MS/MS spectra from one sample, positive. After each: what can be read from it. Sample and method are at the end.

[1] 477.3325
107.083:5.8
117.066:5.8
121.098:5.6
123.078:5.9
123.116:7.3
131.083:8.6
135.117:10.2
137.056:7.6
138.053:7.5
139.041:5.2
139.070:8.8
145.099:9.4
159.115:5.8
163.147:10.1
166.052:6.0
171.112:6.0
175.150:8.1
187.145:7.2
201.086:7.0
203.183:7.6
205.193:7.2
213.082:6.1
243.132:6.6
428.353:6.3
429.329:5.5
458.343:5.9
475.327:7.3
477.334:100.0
Best ion formula, uncertain: C30H46NaO3+. Retention 7.4 min.

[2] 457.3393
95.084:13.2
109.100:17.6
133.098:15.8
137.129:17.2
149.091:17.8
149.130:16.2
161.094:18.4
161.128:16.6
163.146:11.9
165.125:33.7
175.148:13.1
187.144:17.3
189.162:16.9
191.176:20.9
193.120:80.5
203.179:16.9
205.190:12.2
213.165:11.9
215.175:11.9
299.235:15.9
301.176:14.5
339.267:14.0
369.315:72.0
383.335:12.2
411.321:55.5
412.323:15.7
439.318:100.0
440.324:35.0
Low-mass fragments fit 161.128 C7H17N2O2+, 109.100 C8H13+. Formula: undetermined. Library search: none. Retention 7.4 min.

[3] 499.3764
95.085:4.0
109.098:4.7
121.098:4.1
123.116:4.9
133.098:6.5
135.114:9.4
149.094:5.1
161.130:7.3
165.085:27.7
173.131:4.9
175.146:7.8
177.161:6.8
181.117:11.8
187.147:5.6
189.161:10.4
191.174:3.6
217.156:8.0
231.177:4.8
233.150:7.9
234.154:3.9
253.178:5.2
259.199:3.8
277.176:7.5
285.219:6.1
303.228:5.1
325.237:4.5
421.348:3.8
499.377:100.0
Ion formula C32H51O4+; adduct and structure open. A better scan would help confirm this. Retention 7.5 min.

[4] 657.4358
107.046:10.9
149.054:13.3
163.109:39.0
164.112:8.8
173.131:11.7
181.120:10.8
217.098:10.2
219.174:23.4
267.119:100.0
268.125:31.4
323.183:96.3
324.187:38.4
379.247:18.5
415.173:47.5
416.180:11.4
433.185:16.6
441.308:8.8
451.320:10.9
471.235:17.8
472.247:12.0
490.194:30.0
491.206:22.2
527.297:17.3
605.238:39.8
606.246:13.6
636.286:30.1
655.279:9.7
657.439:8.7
Best ion formula, uncertain: C39H61O8+. Retention 7.5 min.

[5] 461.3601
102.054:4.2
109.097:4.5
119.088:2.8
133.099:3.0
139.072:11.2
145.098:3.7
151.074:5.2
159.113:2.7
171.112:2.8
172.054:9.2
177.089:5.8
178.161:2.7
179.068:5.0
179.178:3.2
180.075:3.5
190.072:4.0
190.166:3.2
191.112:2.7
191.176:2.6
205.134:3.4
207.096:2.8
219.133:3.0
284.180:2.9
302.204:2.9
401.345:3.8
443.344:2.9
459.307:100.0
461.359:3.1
Best ion formula, uncertain: C29H49O4+. A better scan would help confirm this. Much of the strong signal is not assigned to this ion. Retention 7.5 min.

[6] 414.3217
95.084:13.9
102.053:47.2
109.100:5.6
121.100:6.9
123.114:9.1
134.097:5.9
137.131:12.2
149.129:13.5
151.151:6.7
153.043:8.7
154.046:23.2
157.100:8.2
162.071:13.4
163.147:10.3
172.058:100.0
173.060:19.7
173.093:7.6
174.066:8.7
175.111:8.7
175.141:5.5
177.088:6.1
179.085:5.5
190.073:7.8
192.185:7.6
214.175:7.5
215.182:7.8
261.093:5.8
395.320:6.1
Best ion formula, uncertain: C23H44NO5+. A better scan would help confirm this. Retention 7.5 min.

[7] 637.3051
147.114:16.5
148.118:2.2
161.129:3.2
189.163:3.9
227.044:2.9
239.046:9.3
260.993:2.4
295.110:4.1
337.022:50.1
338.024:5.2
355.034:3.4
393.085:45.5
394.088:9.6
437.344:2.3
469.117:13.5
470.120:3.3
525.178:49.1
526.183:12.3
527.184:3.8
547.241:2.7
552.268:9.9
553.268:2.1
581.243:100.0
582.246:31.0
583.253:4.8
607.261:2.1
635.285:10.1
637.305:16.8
Best ion formula, uncertain: C33H51O8P2+. Retention 7.6 min.
Possible structures for C33H50O8P2 [M+H]+ (probability): 47% CC(C)(C)c1ccc(OP2(=O)OCC3(CO2)COP(=O)(Oc2ccc(C(C)(C)C)cc2C(C)(C)C)OC3)c(C(C)(C)C)c1; 53% none of these
Assigned peaks: m/z 239.046 C11H12O4P+; m/z 295.110 C15H20O4P+; m/z 337.022 C11H15O8P2+; m/z 393.085 C15H23O8P2+; m/z 469.117 C21H27O8P2+; m/z 525.178 C25H35O8P2+; m/z 581.243 C29H43O8P2+ loss of C4H8; m/z 637.305 precursor

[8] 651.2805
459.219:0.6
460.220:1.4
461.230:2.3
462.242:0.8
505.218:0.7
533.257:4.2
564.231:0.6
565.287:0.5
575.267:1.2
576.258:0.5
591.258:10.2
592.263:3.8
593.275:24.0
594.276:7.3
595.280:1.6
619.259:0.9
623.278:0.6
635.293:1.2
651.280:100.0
Best ion formula, uncertain: C37H39N4O7+. A better scan would help confirm this. Retention 7.6 min.
Assigned peaks: m/z 533.257 C33H33N4O3+; m/z 575.267 C35H35N4O4+ loss of C2H4O3; m/z 591.258 C35H35N4O5+ loss of C2H4O2; m/z 593.275 C35H37N4O5+ loss of C2H2O2; m/z 651.280 precursor

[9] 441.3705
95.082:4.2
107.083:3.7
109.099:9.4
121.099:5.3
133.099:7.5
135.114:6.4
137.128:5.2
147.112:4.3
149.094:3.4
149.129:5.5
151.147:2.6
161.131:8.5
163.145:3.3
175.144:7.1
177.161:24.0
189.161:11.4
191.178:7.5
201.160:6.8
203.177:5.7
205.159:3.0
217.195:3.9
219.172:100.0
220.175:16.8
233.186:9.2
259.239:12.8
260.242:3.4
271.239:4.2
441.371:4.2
Ion formula C30H49O2+; adduct and structure open. A better scan would help confirm this. Much of the strong signal is not assigned to this ion. Retention 7.6 min.

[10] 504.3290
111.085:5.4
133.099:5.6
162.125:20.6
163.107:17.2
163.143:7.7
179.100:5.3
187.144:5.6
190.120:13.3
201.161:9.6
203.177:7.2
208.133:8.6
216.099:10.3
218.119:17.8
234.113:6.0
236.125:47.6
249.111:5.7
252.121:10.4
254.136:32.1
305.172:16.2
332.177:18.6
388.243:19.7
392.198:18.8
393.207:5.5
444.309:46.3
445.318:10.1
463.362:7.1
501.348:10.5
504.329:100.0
Best ion formula, uncertain: C27H47NNaO6+. Retention 7.6 min.
Assigned peaks: m/z 162.125 C9H17NNa+; m/z 190.120 C10H17NNaO+; m/z 208.133 C12H18NO2+; m/z 216.099 C11H15NNaO2+; m/z 234.113 C13H16NO3+; m/z 236.125 C11H19NNaO3+; m/z 249.111 C14H17O4+; m/z 252.121 C11H19NNaO4+; m/z 254.136 C11H21NNaO4+; m/z 305.172 C16H26NaO4+; m/z 444.309 C25H43NNaO4+ loss of C2H4O2; m/z 504.329 precursor

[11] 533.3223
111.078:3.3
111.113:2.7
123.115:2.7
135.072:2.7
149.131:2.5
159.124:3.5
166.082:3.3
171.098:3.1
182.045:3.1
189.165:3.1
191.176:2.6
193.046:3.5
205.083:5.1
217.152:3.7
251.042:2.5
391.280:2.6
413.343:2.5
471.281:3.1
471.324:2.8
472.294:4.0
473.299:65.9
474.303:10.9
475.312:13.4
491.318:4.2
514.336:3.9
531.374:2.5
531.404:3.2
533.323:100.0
Best ion formula, uncertain: C32H46NaO5+. A better scan would help confirm this. Retention 7.7 min.

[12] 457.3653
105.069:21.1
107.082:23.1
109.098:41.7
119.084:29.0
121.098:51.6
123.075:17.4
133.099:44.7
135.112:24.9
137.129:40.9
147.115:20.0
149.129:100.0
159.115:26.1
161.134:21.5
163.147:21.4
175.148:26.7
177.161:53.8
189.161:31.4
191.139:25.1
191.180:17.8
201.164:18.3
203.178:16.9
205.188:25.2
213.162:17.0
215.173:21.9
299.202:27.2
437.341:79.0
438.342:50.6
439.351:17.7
Ion formula C30H49O3+; adduct and structure open. A better scan would help confirm this. Much of the strong signal is not assigned to this ion. Retention 7.7 min.

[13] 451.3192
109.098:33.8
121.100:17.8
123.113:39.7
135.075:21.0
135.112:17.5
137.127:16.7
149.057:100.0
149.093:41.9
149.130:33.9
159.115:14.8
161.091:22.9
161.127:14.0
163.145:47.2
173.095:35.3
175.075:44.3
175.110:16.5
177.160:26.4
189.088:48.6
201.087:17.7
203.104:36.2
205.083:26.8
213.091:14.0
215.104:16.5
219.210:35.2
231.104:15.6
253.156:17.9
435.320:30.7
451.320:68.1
Best ion formula, uncertain: C30H43O3+. A better scan would help confirm this. Much of the strong signal is not assigned to this ion. Retention 7.8 min.

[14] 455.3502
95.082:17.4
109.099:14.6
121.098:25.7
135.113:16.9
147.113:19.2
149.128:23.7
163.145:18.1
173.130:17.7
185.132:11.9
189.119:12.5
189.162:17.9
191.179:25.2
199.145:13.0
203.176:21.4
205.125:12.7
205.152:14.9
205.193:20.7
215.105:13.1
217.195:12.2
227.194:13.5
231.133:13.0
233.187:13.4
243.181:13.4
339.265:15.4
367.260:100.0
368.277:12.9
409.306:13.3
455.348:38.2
Best ion formula, uncertain: C30H47O3+. Much of the strong signal is not assigned to this ion. Retention 7.8 min.

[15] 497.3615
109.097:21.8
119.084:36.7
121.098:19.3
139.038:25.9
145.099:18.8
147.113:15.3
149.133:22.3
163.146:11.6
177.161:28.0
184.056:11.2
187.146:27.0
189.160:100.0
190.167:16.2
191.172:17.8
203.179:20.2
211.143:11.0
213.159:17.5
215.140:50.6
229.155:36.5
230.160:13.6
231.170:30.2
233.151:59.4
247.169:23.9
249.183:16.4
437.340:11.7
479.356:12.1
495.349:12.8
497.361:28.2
Ion formula C32H49O4+; adduct and structure open. Much of the strong signal is not assigned to this ion. Retention 7.8 min.

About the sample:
Organism: Atta texana
Acquired on: maXis
Study design: A laboratory Atta texana fungus garden fed maple leaves was deconstructed into maple leaves, four fungus garden layers (A to D, top to bottom) and three trash locations (top, middle, bottom). Extracts were profiled by LC-MS/MS to map how molecules change as plant material passes through the garden.
Run details: method: C18 reversed phase LC, maXis Q-TOF, ESI positive; material: fungus garden; extract: dichloromethane-methanol (2:1); setting: fungus garden layer D
Study: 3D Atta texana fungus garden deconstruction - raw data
Tags: Atta texana, Fungus-growing Atta texana
MassIVE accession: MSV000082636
